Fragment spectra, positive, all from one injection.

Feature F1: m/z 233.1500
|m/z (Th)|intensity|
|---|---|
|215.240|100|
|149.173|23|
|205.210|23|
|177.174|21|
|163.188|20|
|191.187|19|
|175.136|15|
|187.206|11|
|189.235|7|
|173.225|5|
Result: Tentative composition C13H22NaO2+. Another ion of the same compound would help confirm this. Some main peaks are unassigned, so the spectrum may be mixed. Elutes at 672 s.

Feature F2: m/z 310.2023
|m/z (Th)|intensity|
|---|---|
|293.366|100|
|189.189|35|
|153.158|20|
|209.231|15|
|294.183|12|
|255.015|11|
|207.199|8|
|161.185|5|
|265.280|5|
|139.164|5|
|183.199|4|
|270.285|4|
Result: Tentative composition C17H28NO4+. A better scan would help confirm this. Elutes at 676 s.

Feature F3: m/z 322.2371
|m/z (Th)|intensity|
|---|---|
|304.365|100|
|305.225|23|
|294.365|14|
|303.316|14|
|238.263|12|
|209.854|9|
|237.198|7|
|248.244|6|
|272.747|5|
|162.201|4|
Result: Tentative composition C19H32NO3+. Some main peaks are unassigned, so the spectrum may be mixed. Elutes at 679 s.

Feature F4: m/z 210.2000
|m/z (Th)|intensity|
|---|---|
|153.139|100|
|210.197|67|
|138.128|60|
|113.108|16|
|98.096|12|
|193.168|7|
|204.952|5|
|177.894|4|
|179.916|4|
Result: Not annotated. Elutes at 679 s.

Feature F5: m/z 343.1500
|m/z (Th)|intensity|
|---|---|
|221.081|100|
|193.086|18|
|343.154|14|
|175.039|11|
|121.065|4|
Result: Tentative formulas, best first: C15H23N2O7+, score 0.36. Elutes at 683 s.

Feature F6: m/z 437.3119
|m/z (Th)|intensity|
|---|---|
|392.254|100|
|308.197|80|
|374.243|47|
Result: Mass differences fit C2H7N to 392.254. Tentative composition C23H41N4O4+. Elutes at 687 s.

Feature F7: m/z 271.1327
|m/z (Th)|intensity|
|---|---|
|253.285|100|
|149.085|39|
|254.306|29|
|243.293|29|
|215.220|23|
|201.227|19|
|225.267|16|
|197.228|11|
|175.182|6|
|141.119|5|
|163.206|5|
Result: The ion is C17H19O3+. A better scan would help confirm this. Some main peaks are unassigned, so the spectrum may be mixed. Elutes at 688 s.

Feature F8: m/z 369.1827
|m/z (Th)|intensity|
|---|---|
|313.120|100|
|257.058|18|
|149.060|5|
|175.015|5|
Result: Mass differences fit C4H8 to 313.120. Fragments: 313.120 C17H17N2O4+, 257.058 C13H9N2O4+, 149.060 C9H9O2+. Tentative composition C21H25N2O4+. Elutes at 690 s.

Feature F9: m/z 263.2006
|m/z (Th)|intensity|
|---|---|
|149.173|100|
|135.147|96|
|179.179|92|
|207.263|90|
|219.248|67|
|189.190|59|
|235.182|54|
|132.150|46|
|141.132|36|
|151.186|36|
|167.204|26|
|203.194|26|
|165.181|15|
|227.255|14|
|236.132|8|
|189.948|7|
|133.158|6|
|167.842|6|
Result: Tentative composition C17H27O2+. A better scan would help confirm this. Some main peaks are unassigned, so the spectrum may be mixed. Elutes at 696 s.

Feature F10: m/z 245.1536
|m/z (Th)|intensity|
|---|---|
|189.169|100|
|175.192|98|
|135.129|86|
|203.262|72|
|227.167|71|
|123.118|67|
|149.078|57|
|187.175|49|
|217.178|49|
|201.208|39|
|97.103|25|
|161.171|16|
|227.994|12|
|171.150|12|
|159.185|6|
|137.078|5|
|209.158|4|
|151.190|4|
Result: The ion is C16H21O2+. A better scan would help confirm this. Some main peaks are unassigned, so the spectrum may be mixed. Elutes at 698 s.

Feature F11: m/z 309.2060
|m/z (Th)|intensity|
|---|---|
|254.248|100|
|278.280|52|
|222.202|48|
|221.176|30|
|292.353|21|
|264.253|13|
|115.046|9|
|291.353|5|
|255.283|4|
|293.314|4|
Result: The ion is C18H29O4+. A better scan would help confirm this. Some main peaks are unassigned, so the spectrum may be mixed. Elutes at 701 s.

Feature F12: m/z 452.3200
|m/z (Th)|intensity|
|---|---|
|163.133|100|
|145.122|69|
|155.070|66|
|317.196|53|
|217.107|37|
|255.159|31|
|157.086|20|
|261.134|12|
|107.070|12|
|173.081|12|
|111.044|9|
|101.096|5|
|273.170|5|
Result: Assigned ions: 163.133 C8H19O3+, 145.122 C8H17O2+. Likely Bis[2-(2-butoxyethoxy)ethyl] hexandioate, CCCCOCCOCCOC(=O)CCCCC(=O)OCCOCCOCCCC (C22H42O8, [M+NH4]+). Elutes at 702 s.
Ranked candidates for C22H42O8 [M+NH4]+: 0.72 Bis[2-(2-butoxyethoxy)ethyl] hexandioate, CCCCOCCOCCOC(=O)CCCCC(=O)OCCOCCOCCCC; 0.07 bis[2-[2-(2-methylpropoxy)ethoxy]ethyl] hexanedioate, CC(C)COCCOCCOC(=O)CCCCC(=O)OCCOCCOCC(C)C; 0.03 bis[2-(2-butoxyethoxy)ethyl] 3-methylpentanedioate, CCCCOCCOCCOC(=O)CC(C)CC(=O)OCCOCCOCCCC; 0.18 not listed

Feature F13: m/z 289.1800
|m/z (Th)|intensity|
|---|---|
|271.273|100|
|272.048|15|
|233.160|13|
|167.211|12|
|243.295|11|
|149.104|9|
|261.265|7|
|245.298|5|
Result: Tentative composition C18H25O3+. A better scan would help confirm this. Some main peaks are unassigned, so the spectrum may be mixed. Elutes at 703 s.

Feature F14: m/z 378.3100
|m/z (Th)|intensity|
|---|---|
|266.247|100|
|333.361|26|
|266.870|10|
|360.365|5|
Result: Tentative formulas, best first: C22H40N3O2+, score 0.12. Elutes at 706 s.

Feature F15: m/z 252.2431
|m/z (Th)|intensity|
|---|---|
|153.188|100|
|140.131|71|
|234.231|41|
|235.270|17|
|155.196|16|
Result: The ion is C15H30N3+. A better scan would help confirm this. Some main peaks are unassigned, so the spectrum may be mixed. Elutes at 707 s.

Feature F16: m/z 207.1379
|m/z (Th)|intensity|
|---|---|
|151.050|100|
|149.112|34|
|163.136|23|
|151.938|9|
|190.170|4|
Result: Tentative composition C13H19O2+. A better scan would help confirm this. Some main peaks are unassigned, so the spectrum may be mixed. Elutes at 710 s.

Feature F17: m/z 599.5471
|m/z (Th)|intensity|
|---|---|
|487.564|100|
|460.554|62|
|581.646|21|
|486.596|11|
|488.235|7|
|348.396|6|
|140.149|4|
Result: The ion is C35H67N8+. A better scan would help confirm this. Some main peaks are unassigned, so the spectrum may be mixed. Elutes at 714 s.

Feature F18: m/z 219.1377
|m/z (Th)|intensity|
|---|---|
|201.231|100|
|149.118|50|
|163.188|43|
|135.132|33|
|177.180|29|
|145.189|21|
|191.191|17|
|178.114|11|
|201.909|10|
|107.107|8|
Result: The ion is C14H19O2+. A better scan would help confirm this. Some main peaks are unassigned, so the spectrum may be mixed. Elutes at 717 s.

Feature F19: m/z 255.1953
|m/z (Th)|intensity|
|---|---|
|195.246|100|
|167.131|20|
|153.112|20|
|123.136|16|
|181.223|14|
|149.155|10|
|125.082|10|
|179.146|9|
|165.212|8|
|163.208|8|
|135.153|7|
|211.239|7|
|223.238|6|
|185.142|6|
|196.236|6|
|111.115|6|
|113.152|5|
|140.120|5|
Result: The ion is C15H27O3+. A better scan would help confirm this. Some main peaks are unassigned, so the spectrum may be mixed. Elutes at 718 s.

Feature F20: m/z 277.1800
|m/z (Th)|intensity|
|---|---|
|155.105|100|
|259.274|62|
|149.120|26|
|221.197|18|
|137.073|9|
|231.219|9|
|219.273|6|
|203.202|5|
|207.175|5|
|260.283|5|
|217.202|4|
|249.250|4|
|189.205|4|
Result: The ion is C17H25O3+. A better scan would help confirm this. Some main peaks are unassigned, so the spectrum may be mixed. Elutes at 719 s.

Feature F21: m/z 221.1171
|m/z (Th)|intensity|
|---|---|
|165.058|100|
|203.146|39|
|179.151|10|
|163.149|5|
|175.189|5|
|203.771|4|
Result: The ion is C13H17O3+. A better scan would help confirm this. Some main peaks are unassigned, so the spectrum may be mixed. Elutes at 720 s.

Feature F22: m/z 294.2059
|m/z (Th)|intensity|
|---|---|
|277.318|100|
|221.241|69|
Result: Tentative composition C17H28NO3+. Some main peaks are unassigned, so the spectrum may be mixed. Elutes at 721 s.

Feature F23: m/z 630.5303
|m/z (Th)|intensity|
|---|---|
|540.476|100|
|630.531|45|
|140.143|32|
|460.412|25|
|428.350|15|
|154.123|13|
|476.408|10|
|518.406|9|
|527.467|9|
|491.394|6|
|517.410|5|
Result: Reads as inorganic or metal-containing ion. A better scan would help confirm this. Elutes at 723 s.

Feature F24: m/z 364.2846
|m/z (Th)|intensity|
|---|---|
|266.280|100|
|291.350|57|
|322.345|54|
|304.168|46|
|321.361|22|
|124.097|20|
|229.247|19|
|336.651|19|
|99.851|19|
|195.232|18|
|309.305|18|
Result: The ion is C22H38NO3+. A better scan would help confirm this. Some main peaks are unassigned, so the spectrum may be mixed. Elutes at 728 s.

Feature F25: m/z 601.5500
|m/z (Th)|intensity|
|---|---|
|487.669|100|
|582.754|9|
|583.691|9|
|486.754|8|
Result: Reads as inorganic or metal-containing ion. Elutes at 732 s.

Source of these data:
Species: Homo sapiens
Acquired on: LTQ Orbitrap Velos
Study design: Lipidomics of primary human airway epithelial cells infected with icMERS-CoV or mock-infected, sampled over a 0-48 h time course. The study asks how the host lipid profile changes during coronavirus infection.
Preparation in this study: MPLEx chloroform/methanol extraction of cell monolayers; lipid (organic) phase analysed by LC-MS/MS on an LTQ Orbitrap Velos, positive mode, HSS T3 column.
Run details: method: lipidomics LC-MS/MS positive mode, HSS T3 column, LTQ Orbitrap Velos; material: primary human airway epithelial cells; time: 24 h; treatment: mock infection
Data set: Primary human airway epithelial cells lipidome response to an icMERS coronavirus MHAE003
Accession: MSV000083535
